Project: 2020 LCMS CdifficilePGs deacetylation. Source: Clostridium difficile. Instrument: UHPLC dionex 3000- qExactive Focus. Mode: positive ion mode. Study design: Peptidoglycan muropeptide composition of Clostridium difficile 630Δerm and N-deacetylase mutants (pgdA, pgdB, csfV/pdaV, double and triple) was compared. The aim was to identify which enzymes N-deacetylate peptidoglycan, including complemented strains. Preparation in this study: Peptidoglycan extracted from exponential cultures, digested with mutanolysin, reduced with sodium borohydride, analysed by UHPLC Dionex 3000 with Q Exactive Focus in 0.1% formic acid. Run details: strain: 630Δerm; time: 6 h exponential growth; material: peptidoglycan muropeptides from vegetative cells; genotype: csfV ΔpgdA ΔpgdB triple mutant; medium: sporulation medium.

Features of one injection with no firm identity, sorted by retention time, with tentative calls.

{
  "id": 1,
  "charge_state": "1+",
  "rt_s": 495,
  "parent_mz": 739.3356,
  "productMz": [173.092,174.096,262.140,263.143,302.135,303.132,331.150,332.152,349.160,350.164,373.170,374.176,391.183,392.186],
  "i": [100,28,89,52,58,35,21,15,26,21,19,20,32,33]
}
By mass alone: 173.092 C7H13N2O3+.

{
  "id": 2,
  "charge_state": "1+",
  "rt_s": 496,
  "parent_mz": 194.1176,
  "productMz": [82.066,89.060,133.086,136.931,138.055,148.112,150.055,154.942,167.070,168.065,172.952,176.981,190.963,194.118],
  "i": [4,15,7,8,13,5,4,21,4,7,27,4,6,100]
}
C11H16NO2+; most likely C11H15NO2 as [M+H]+. No structure assigned.

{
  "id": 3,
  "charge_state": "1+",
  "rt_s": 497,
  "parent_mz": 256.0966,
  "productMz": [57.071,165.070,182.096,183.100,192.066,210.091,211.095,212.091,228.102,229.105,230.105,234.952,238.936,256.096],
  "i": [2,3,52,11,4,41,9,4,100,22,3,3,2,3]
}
Best ion formula, uncertain: C15H14NO3+. Confidence 0.77.
Annotated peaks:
- 182.096 C13H12N+ loss of C2H2O3
- 192.066 C10H10NO3+ loss of C5H4
- 210.091 C14H12NO+ loss of CH2O2
- 228.102 C14H14NO2+ loss of CO
- 256.096 C15H14NO3+ precursor

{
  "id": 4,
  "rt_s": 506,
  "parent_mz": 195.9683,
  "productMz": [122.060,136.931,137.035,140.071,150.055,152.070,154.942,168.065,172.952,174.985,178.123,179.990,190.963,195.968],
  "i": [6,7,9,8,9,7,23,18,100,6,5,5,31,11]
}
Not annotated.

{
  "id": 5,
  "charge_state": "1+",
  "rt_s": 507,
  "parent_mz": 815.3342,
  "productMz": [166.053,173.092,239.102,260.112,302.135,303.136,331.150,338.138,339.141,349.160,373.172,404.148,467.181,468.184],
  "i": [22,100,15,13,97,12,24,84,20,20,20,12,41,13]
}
By mass alone: 173.092 C7H13N2O3+.

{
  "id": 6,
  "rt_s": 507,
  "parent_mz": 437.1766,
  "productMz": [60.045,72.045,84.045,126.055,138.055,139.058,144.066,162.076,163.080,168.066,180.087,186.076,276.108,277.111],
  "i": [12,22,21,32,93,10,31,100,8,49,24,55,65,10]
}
By mass alone: 168.066 C8H10NO3+, 144.066 C6H10NO3+, 138.055 C7H8NO2+, 126.055 C6H8NO2+, 84.045 C4H6NO+, 72.045 C3H6NO+. Possible markers: 84.045 (glutamate or glutamine fragment).

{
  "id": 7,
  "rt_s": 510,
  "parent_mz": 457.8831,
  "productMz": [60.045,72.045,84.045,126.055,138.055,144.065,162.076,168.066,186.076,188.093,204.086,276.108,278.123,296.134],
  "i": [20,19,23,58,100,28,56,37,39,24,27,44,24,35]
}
By mass alone: 168.066 C8H10NO3+, 144.065 C6H10NO3+, 138.055 C7H8NO2+, 126.055 C6H8NO2+, 84.045 C4H6NO+, 72.045 C3H6NO+. Possible markers: 84.045 (glutamate or glutamine fragment).

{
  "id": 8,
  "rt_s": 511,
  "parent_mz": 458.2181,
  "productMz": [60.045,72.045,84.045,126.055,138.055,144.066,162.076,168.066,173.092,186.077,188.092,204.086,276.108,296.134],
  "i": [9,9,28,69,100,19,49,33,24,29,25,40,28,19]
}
By mass alone: 173.092 C7H13N2O3+, 168.066 C8H10NO3+, 144.066 C6H10NO3+, 138.055 C7H8NO2+, 126.055 C6H8NO2+, 84.045 C4H6NO+, 72.045 C3H6NO+, 60.045 C2H6NO+. Possible markers: 84.045 (glutamate or glutamine fragment).

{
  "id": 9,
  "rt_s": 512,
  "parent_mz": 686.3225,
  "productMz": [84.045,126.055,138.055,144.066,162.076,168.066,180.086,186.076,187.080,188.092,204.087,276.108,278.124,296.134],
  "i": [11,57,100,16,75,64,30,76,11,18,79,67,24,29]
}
By mass alone: 168.066 C8H10NO3+, 162.076 C6H12NO4+, 144.066 C6H10NO3+, 138.055 C7H8NO2+, 126.055 C6H8NO2+, 84.045 C4H6NO+.

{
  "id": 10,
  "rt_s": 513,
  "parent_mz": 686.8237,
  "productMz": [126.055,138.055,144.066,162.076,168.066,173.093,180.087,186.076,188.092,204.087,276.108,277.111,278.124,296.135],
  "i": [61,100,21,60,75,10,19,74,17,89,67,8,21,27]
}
By mass alone: 168.066 C8H10NO3+, 162.076 C6H12NO4+, 144.066 C6H10NO3+, 138.055 C7H8NO2+, 126.055 C6H8NO2+.

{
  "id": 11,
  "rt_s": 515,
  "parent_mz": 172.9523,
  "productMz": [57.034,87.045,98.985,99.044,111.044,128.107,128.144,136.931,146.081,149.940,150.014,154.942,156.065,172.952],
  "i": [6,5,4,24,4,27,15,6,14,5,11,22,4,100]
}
Mass differences fit H2O to 154.942, 2 H2O to 136.931.

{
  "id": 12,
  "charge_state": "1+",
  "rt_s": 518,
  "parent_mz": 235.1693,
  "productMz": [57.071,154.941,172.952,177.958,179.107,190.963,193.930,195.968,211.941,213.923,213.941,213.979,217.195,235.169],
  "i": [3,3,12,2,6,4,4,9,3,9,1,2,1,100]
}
By mass alone: 57.071 C4H9+.

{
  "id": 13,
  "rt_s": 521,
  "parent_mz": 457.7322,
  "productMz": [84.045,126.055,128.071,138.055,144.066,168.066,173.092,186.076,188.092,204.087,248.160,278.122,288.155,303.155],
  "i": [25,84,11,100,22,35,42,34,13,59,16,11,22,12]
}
By mass alone: 173.092 C7H13N2O3+, 168.066 C8H10NO3+, 144.066 C6H10NO3+, 138.055 C7H8NO2+, 128.071 C6H10NO2+, 126.055 C6H8NO2+, 84.045 C4H6NO+. Possible markers: 84.045 (glutamate or glutamine fragment).

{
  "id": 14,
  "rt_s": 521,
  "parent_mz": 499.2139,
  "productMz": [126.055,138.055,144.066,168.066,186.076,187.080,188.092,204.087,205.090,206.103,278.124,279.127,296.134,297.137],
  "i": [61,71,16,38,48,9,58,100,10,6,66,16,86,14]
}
By mass alone: 168.066 C8H10NO3+, 144.066 C6H10NO3+, 138.055 C7H8NO2+, 126.055 C6H8NO2+. Candidate ion formulas, none certain: C23H35N2O8S+ 0.09.

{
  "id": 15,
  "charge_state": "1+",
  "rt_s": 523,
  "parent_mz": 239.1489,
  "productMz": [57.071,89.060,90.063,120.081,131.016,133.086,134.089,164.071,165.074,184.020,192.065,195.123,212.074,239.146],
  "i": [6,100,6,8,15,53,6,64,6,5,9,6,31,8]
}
By mass alone: 133.086 C6H13O3+, 120.081 C8H10N+, 89.060 C4H9O2+. Possible markers: 133.086 (polyethylene glycol unit), 89.060 (polyethylene glycol unit).

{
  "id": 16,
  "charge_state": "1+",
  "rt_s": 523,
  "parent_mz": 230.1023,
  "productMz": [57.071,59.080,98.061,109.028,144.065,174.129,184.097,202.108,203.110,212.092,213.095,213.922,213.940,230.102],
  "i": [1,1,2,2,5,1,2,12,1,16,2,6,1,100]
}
C10H16NO5+; most likely C10H15NO5 as [M+H]+. No structure assigned. Confidence 0.74.
Annotated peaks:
- 57.071 C4H9+
- 98.061 C5H8NO+
- 109.028 C6H5O2+
- 144.065 C6H10NO3+ loss of C4H6O2
- 184.097 C9H14NO3+ loss of CH2O2
- 202.108 C9H16NO4+ loss of CO
- 212.092 C10H14NO4+ loss of H2O
- 230.102 C10H16NO5+ precursor

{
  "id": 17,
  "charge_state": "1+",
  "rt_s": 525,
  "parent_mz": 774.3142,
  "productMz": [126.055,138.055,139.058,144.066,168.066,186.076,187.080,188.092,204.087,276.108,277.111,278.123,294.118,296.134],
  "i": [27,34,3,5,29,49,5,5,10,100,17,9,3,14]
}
By mass alone: 168.066 C8H10NO3+, 138.055 C7H8NO2+, 126.055 C6H8NO2+.

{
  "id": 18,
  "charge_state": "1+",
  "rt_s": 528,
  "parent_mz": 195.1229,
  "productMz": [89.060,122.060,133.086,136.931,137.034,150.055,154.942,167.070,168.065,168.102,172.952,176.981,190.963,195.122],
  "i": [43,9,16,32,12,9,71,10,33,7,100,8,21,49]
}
By mass alone: 133.086 C6H13O3+, 122.060 C7H8NO+, 89.060 C4H9O2+. Possible markers: 133.086 (polyethylene glycol unit), 89.060 (polyethylene glycol unit).

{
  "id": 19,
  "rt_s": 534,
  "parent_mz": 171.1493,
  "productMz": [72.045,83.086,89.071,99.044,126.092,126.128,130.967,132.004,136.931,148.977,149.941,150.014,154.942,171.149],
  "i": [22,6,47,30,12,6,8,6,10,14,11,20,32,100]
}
C9H19N2O+; most likely C9H18N2O as [M+H]+. No structure assigned.

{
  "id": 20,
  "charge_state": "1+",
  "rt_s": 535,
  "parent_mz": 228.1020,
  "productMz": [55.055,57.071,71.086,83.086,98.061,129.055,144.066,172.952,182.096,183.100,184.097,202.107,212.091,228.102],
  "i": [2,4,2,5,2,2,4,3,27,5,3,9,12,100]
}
C14H14NO2+; most likely C14H13NO2 as [M+H]+. No structure assigned.

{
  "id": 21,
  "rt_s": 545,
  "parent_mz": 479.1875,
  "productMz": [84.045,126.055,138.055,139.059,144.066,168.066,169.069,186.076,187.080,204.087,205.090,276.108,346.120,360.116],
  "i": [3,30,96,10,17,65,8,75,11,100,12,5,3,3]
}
By mass alone: 168.066 C8H10NO3+, 144.066 C6H10NO3+, 138.055 C7H8NO2+, 126.055 C6H8NO2+.

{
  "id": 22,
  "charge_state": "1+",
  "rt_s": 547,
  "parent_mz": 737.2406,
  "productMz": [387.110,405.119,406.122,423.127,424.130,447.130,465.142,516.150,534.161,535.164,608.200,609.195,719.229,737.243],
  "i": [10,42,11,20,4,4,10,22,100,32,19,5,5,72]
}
Candidate ion formulas, none certain: C40H37N2O12+ 0.60. If right, neutral C40H36N2O12, [M+H]+. Assuming C40H37N2O12+: peaks explained: 609.195 C32H33O12+, 534.161 C25H28NO12+, 516.150 C25H26NO11+, 447.130 C22H23O10+, 423.127 C20H23O10+, 405.119 C20H21O9+.

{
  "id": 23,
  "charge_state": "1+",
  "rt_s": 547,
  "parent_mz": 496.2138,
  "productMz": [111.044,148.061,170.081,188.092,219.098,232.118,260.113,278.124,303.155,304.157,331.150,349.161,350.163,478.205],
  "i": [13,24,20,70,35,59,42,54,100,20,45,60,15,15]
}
By mass alone: 170.081 C8H12NO3+, 148.061 C5H10NO4+, 111.044 C6H7O2+.

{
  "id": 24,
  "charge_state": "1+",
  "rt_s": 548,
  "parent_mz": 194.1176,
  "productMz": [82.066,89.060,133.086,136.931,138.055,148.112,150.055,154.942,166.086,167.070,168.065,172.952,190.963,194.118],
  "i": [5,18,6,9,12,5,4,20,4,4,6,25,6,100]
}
C11H16NO2+; most likely C11H15NO2 as [M+H]+. No structure assigned.

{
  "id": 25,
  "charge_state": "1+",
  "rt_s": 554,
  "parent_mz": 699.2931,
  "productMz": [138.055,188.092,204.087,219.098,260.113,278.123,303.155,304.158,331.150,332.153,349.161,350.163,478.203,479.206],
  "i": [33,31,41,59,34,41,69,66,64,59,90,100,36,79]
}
By mass alone: 138.055 C7H8NO2+.

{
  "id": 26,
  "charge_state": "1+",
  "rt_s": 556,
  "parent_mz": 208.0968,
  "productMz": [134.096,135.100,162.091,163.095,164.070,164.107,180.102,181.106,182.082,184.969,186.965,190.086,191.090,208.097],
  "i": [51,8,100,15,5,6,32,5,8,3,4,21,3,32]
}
C11H14NO3+; most likely C11H13NO3 as [M+H]+. No structure assigned. Confidence 0.77.
Annotated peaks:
- 134.096 C9H12N+ loss of C2H2O3
- 162.091 C10H12NO+ loss of CH2O2
- 164.070 C9H10NO2+ loss of C2H4O
- 164.107 C10H14NO+ loss of CO2
- 180.102 C10H14NO2+ loss of CO
- 182.082 C9H12NO3+ loss of C2H2
- 190.086 C11H12NO2+ loss of H2O
- 208.097 C11H14NO3+ precursor

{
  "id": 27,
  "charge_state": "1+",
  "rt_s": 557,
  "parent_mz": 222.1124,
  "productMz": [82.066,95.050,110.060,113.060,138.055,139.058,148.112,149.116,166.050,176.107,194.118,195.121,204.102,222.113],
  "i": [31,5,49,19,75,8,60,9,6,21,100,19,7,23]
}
C12H16NO3+; most likely C12H15NO3 as [M+H]+. No structure assigned. Confidence 0.82.
Annotated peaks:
- 82.066 C5H8N+
- 95.050 C6H7O+
- 110.060 C6H8NO+
- 113.060 C6H9O2+
- 138.055 C7H8NO2+ loss of C5H8O
- 148.112 C10H14N+ loss of C2H2O3
- 166.050 C8H8NO3+ loss of C4H8
- 176.107 C11H14NO+ loss of CH2O2
- 194.118 C11H16NO2+ loss of CO
- 204.102 C12H14NO2+ loss of H2O
- 222.113 C12H16NO3+ precursor

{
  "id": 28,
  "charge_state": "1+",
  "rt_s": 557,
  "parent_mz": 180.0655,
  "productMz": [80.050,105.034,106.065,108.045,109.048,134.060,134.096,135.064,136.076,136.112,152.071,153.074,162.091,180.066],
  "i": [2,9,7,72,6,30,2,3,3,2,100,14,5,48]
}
C9H10NO3+; most likely C9H9NO3 as [M+H]+. No structure assigned. Confidence 0.90.
Annotated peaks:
- 105.034 C7H5O+ loss of C2H5NO2
- 106.065 C7H8N+ loss of C2H2O3
- 108.045 C6H6NO+ loss of C3H4O2
- 134.060 C8H8NO+ loss of CH2O2
- 152.071 C8H10NO2+ loss of CO
- 180.066 C9H10NO3+ precursor

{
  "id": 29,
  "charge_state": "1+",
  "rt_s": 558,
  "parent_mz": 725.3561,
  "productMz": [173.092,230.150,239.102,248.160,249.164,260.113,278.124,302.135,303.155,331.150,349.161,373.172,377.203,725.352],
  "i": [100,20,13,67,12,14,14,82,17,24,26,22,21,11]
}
By mass alone: 173.092 C7H13N2O3+. Candidate ion formulas, none certain: C36H49N6O10+ 0.18.
